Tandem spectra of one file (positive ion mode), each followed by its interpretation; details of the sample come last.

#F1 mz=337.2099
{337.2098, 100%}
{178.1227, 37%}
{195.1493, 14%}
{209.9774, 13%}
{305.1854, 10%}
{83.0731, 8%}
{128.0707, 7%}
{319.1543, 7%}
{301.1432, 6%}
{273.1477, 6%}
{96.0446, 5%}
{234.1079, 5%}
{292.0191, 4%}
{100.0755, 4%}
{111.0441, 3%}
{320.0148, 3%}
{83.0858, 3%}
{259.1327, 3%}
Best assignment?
Fragments with one fitting formula: 128.0707 C6H10NO2+, 111.0441 C6H7O2+, 100.0755 C5H10NO+, 96.0446 C5H6NO+, 83.0858 C6H11+. Retention time: 5.7 min.

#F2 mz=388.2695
{307.1902, 100%} = C18H27O4+ (C2H11NO2 lost)
{233.1173, 39%}
{205.1223, 31%} = C13H17O2+
{261.1853, 28%} = C17H25O2+
{325.2010, 25%} = C18H29O5+ (C2H9NO lost)
{83.0857, 22%} = C6H11+
{289.1800, 21%} = C18H25O3+ (C2H13NO3 lost)
{353.1601, 14%}
{343.2120, 12%} = C18H31O6+ (C2H7N lost)
{251.1272, 11%}
{307.1552, 9%}
{335.1491, 9%}
{247.1325, 8%}
{289.1442, 8%}
{267.1578, 7%}
{271.1697, 7%} = C18H23O2+
{107.0857, 6%} = C8H11+
{243.1750, 6%} = C17H23O+
Annotation?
Likely formula C20H34O6 ([M+NH4]+, ion C20H38NO6+). Retention time: 5.8 min.

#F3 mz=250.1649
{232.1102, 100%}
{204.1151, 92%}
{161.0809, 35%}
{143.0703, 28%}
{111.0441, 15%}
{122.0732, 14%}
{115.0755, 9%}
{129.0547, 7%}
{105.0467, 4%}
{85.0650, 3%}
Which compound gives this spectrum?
Ion formula C11H24NO5+; adduct and structure open. This ion alone may not settle the call. Some main peaks are unassigned, so the spectrum may be mixed. Retention time: 5.8 min.

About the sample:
Source given for the study: environmental samples
Acquired on: Q Exactive
Sample: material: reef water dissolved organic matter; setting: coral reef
Dataset: Moorea2021 Diel PearlJam Recharge
Accession: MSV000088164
